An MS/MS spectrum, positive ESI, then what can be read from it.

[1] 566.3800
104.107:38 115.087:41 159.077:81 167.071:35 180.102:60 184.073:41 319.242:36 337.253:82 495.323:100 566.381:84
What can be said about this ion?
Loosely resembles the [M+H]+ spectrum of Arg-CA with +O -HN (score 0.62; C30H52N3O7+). Fragments with one fitting formula: 115.087 C5H11N2O+, 104.107 C5H14NO+. RT 219 s.

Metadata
Organism or sample type: Homo sapiens
Instrument: Q Exactive
Preparation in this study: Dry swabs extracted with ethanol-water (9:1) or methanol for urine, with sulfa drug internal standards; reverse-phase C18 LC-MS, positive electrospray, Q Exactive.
This injection: material: feces; clinical group: healthy; method: C18 positive ESI, Q Exactive; extract: ethanol-water (9:1)
Study: Amerindians UrbanizationGradient
